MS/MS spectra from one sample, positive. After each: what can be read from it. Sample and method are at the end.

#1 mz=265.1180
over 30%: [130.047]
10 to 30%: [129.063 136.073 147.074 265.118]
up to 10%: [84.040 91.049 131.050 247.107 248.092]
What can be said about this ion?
The ion is C13H17N2O4+. This scan alone may not settle the call. Much of the strong signal is not assigned to this ion. RT 132 s.

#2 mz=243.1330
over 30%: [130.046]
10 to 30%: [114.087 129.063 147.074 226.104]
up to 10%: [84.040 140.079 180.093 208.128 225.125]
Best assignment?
Ion C11H19N2O4+, likely [M+H]+ of C11H18N2O4; structure open. Much of the strong signal is not assigned to this ion. RT 137 s.

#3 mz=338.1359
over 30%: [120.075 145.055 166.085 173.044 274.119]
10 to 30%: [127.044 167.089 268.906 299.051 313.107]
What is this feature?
Best ion formula, uncertain: C15H20N3O6+. This scan alone may not settle the call. RT 113 s.

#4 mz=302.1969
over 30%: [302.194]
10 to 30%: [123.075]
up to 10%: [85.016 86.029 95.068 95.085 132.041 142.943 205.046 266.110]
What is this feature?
Best ion formula, uncertain: C15H28NO5+. This scan alone may not settle the call. RT 90 s.

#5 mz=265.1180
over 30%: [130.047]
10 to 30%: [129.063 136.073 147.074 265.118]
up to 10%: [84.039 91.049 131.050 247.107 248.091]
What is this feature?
Phenylacetylglutamine, NC(=O)CCC(NC(=O)Cc1ccccc1)C(=O)O; C13H16N2O4, [M+H]+. No standard was run. Much of the strong signal is not assigned to this ion. RT 131 s.

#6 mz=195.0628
over 30%: [153.052 [C8H9O3+ (loss of C2H2O)] 195.063 [C10H11O4+ precursor]]
10 to 30%: [125.057 154.046 175.971]
up to 10%: [98.979 120.006 147.044 [C9H7O2+ (loss of CH4O2)] 151.073 154.966]
Annotation?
Ion C10H11O4+, likely [M+H]+ of C10H10O4; structure open. This scan alone may not settle the call. RT 83 s.
Chance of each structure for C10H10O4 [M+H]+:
  Vanillin acetate, COc1cc(C=O)ccc1OC(C)=O, p=0.07
  (4-formyl-3-hydroxy-5-methylphenyl) acetate, CC(=O)Oc1cc(C)c(C=O)c(O)c1, p=0.04
  something else, p=0.89

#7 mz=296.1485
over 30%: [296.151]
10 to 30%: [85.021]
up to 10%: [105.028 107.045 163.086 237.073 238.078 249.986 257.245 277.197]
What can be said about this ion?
Best ion formula, uncertain: C15H22NO5+. This scan alone may not settle the call. RT 107 s.

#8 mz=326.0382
over 30%: [308.027 [C11H10N5O2S2+ (loss of H2O)] 326.036 [C11H12N5O3S2+ precursor]]
10 to 30%: [150.055 [C8H8NO2+ (loss of C3H4N4OS2)] 233.035 246.044 [C10H8N5OS+ (loss of CH4O2S)] 261.029 295.014]
up to 10%: [152.067 279.025 279.997 [C9H6N5O2S2+ (loss of C2H6O)]]
Annotation?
Likely Urothion, CSc1c(C(O)CO)sc2nc3nc(N)[nH]c(=O)c3nc12 (C11H11N5O3S2, [M+H]+). RT 125 s.
Chance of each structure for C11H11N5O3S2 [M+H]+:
  Urothion, CSc1c(C(O)CO)sc2nc3nc(N)[nH]c(=O)c3nc12, p=0.83
  something else, p=0.17

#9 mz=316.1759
over 30%: [316.176 [C15H26NO6+ precursor]]
10 to 30%: [149.058 [C9H9O2+ (loss of C6H17NO4)]]
up to 10%: [85.023 127.071 137.053 155.068 [C8H11O3+ (loss of C7H15NO3)] 194.998 239.084 257.103 [C12H17O6+ (loss of C3H9N)] 314.158]
Annotation?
[M+NH4]+ of C15H22O6; best candidate, uncertain: 2-[2-[2-(2-hydroxyethoxy)ethoxy]ethoxy]ethyl benzoate, O=C(OCCOCCOCCOCCO)c1ccccc1. This scan alone may not settle the call. RT 126 s.
Chance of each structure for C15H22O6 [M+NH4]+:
  2-[2-[2-(2-hydroxyethoxy)ethoxy]ethoxy]ethyl benzoate, O=C(OCCOCCOCCOCCO)c1ccccc1, p=0.69
  something else, p=0.31

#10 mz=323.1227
over 30%: [323.124 [C13H20N2NaO6+ precursor]]
10 to 30%: [169.018 306.094 [C13H17NNaO6+ (loss of NH3)]]
up to 10%: [139.019 149.033 169.061 182.988 [C5H4NaO6+ (loss of C8H16N2)] 299.004 301.941 305.195]
What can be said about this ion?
Best ion formula, uncertain: C13H20N2NaO6+. The call may need more than this one scan. RT 112 s.

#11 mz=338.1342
over 30%: [120.078 166.083]
10 to 30%: [121.075 [C7H9N2+] 145.062 167.086 177.107 223.106 [C11H15N2O3+ (loss of C4H5NO3)] 224.107 235.109 [C12H15N2O3+ (loss of C3H5NO3)] 296.897]
What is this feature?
Best ion formula, uncertain: C15H20N3O6+. RT 115 s.
Chance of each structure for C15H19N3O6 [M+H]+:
  Asp-Gly-Phe, NC(CC(=O)O)C(=O)NCC(=O)NC(Cc1ccccc1)C(=O)O, p=0.26
  Gly-Asp-Phe, NCC(=O)NC(CC(=O)O)C(=O)NC(Cc1ccccc1)C(=O)O, p=0.04
  something else, p=0.70

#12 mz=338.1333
over 30%: [120.079 [C8H10N+] 166.086 [C9H12NO2+ (loss of C6H8N2O4)] 173.070 [C10H9N2O+ (loss of C5H11NO5)] 223.108 [C11H15N2O3+ (loss of C4H5NO3)] 264.032 292.120 320.125 [C15H18N3O5+ (loss of H2O)] 321.126]
10 to 30%: [167.095 274.114]
Annotation?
Best ion formula, uncertain: C15H20N3O6+. RT 114 s.
Chance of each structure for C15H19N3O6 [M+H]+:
  Asp-Gly-Phe, NC(CC(=O)O)C(=O)NCC(=O)NC(Cc1ccccc1)C(=O)O, p=0.34
  something else, p=0.66

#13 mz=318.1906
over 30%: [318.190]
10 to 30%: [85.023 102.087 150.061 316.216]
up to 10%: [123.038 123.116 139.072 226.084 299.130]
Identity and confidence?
Best ion formula, uncertain: C15H28NO6+. This scan alone may not settle the call. RT 138 s.

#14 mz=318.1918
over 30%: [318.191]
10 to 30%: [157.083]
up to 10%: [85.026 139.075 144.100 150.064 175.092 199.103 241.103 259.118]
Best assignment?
Ion C15H28NO6+, likely [M+H]+ of C15H27NO6; structure open. RT 138 s.

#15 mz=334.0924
over 30%: [130.062 149.058 [C9H9O2+ (loss of C7H7NO5)]]
10 to 30%: [159.025 176.070 [C10H10NO2+ (loss of C6H6O5)] 306.094 [C15H16NO6+ (loss of CO)]]
up to 10%: [85.023 113.018 131.062 150.050 270.080]
Best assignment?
Best ion formula, uncertain: C16H16NO7+. RT 144 s.

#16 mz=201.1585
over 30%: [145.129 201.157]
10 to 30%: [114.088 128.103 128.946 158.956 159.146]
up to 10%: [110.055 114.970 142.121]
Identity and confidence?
Ion C10H21N2O2+, likely [M+H]+ of C10H20N2O2; structure open. Much of the strong signal is not assigned to this ion. RT 126 s.

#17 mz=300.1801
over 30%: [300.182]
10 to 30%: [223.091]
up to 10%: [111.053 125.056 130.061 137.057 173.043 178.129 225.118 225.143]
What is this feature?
Best ion formula, uncertain: C15H26NO5+. This ion alone may not settle the call. RT 139 s.

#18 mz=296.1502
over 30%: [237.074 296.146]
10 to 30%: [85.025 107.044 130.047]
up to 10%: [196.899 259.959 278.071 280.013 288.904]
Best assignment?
Best ion formula, uncertain: C15H22NO5+. This scan alone may not settle the call. RT 106 s.

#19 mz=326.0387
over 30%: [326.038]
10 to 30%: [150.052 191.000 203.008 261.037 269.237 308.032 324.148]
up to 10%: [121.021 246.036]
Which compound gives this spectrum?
Best ion formula, uncertain: C11H12N5O3S2+. This scan alone may not settle the call. RT 127 s.

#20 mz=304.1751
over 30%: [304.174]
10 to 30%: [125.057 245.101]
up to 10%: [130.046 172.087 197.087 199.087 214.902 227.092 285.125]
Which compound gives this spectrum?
Best ion formula, uncertain: C14H26NO6+. This scan alone may not settle the call. RT 114 s.

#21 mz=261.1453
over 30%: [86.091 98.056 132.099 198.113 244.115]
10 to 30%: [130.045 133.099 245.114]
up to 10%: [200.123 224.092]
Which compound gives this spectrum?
The ion is C11H21N2O5+. This scan alone may not settle the call. RT 92 s.

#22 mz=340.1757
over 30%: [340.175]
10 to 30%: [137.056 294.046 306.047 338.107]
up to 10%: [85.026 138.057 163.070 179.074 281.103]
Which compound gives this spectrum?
Best ion formula, uncertain: C17H26NO6+. This scan alone may not settle the call. RT 140 s.

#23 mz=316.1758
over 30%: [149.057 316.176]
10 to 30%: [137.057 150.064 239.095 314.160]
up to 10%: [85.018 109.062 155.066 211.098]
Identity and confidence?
Best ion formula, uncertain: C15H26NO6+. This scan alone may not settle the call. RT 128 s.

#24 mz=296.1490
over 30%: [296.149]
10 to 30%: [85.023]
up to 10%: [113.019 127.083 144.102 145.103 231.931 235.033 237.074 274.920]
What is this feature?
Best ion formula, uncertain: C15H22NO5+. This scan alone may not settle the call. RT 108 s.

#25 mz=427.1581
over 30%: [150.075 [C5H12NO4+] 295.115 [C11H15N6O4+ (loss of C5H8O4)]]
10 to 30%: [151.071 251.149 282.121 363.091 [C15H15N4O7+ (loss of CH8N2O)]]
up to 10%: [157.048 226.056 237.189 317.147]
Best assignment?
Best ion formula, uncertain: C16H23N6O8+. RT 140 s.
Chance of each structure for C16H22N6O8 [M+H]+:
  CC(O)C(NC(=O)N(C)c1ncnc2c1ncn2C1OC(CO)C(O)C1O)C(=O)O, p=0.48
  something else, p=0.52

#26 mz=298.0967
over 30%: [136.060 [C5H6N5+ (loss of C6H10O3S)] 298.096 [C11H16N5O3S+ precursor]]
10 to 30%: [145.028]
up to 10%: [129.069 137.061 155.066 163.033 [C8H7N2S+ (loss of C3H9N3O3)] 174.052 238.083 268.006]
What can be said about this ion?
[M+H]+ of C11H15N5O3S; best candidate, uncertain: 5'-methylthioadenosine, CSCC1OC(n2cnc3c(N)ncnc32)C(O)C1O. RT 115 s.
Chance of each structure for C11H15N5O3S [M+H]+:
  5'-methylthioadenosine, CSCC1OC(n2cnc3c(N)ncnc32)C(O)C1O, p=0.58
  something else, p=0.42

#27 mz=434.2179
over 30%: [434.218 [C23H32NO7+ precursor]]
10 to 30%: [258.184 [C17H24NO+ (loss of C6H8O6)]]
up to 10%: [199.110 [C14H15O+] 201.126 [C14H17O+] 259.188]
Which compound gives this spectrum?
[M+H]+ of C23H31NO7; a weak lead is dextrorphan O-glucuronide, CN1CCC23CCCCC2C1Cc1ccc(OC2OC(C(=O)O)C(O)C(O)C2O)cc13 or something close to it. Likely class: Morphinans. RT 130 s.
Chance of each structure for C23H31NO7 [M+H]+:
  dextrorphan O-glucuronide, CN1CCC23CCCCC2C1Cc1ccc(OC2OC(C(=O)O)C(O)C(O)C2O)cc13, p=0.68
  C[N+]1(C2OC(C(=O)[O-])C(O)C(O)C2O)CCC23CCCCC2C1Cc1ccc(O)cc13 (in silico), p=0.03
  something else, p=0.29

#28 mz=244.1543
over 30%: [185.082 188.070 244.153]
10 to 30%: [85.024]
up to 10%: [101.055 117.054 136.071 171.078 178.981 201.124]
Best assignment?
Best ion formula, uncertain: C12H22NO4+. RT 119 s.

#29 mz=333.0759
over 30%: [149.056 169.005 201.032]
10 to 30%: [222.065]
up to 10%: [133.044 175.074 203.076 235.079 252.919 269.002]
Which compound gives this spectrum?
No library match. Formula: undetermined. Neutral losses: C5H8O4 to 201.032. RT 110 s.

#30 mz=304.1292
over 30%: [130.061 [C4H8N3O2+ (loss of C11H10O2)] 147.074]
10 to 30%: [129.062 131.065 158.059 [C10H8NO+ (loss of C5H10N2O3)] 175.085 [C10H11N2O+ (loss of C5H7NO3)] 304.127 [C15H18N3O4+ precursor]]
up to 10%: [286.123 287.098 302.196]
Annotation?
[M+H]+ of C15H17N3O4; best candidate, uncertain: indol-3-ylacetylglutamine, NC(=O)CCC(NC(=O)Cc1c[nH]c2ccccc12)C(=O)O. Likely class: Carboxylic acids and derivatives. RT 143 s.
Chance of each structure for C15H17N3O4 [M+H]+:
  indol-3-ylacetylglutamine, NC(=O)CCC(NC(=O)Cc1c[nH]c2ccccc12)C(=O)O, p=0.66
  NC(=O)CCC(NC(=O)Cc1cc2ccccc2[nH]1)C(=O)O, p=0.05
  something else, p=0.29

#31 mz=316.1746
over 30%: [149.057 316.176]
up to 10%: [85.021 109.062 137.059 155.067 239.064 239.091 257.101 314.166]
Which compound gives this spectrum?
Best ion formula, uncertain: C15H26NO6+. This scan alone may not settle the call. RT 126 s.

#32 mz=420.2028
over 30%: [420.202 [C22H30NO7+ precursor]]
10 to 30%: [244.170 [C16H22NO+ (loss of C6H8O6)]]
up to 10%: [145.043 199.111 [C14H15O+] 201.126 [C14H17O+] 202.129 223.074 [C15H11O2+ (loss of C7H19NO5)] 227.146 245.173 293.079]
What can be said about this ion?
[M+H]+ of C22H29NO7; a weak lead is O=C(O)C1OC(Oc2ccc3c(c2)C24CCCCC2C(C3)NCC4)C(O)C(O)C1O or something close to it. Likely class: Morphinans. RT 130 s.
Chance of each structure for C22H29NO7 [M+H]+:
  O=C(O)C1OC(Oc2ccc3c(c2)C24CCCCC2C(C3)NCC4)C(O)C(O)C1O, p=0.66
  O=C(O)C1OC(Oc2ccc3c(c2)C24CCNC(CC2)CC4CC3)C(O)C(O)C1O, p=0.04
  something else, p=0.30

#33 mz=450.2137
over 30%: [450.212 [C23H32NO8+ precursor]]
10 to 30%: [274.179 [C17H24NO2+ (loss of C6H8O6)]]
up to 10%: [199.105 215.102 217.122 [C14H17O2+] 243.137 [C16H19O2+] 257.178 287.050 362.136 [C22H20NO4+ (loss of CH12O4)] 398.466]
What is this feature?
Ion C23H32NO8+, likely [M+H]+ of C23H31NO8; structure open. This scan alone may not settle the call. RT 135 s.
Chance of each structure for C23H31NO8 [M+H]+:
  C[N+]1([O-])CCC23CCCCC2C1Cc1ccc(OC2OC(C(=O)O)C(O)C(O)C2O)cc13 (in silico), p=0.08
  CN1CCC23CCCCC2C1C(O)c1ccc(OC2OC(C(=O)O)C(O)C(O)C2O)cc13, p=0.08
  something else, p=0.84

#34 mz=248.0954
over 30%: [171.062 231.066 [C10H15O4S+ (loss of NH3)] 248.096 [C10H18NO4S+ precursor]]
10 to 30%: [125.056 132.088 132.104 135.043 [C8H7O2+ (loss of C2H11NO2S)] 202.125]
up to 10%: [153.051 201.123]
Best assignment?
Best ion formula, uncertain: C10H18NO4S+. This scan alone may not settle the call. RT 82 s.

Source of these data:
Organism or sample type: Homo sapiens
MS platform: maXis
Clinical group: healthy
Material: urine
Dataset: DrugMetabolism
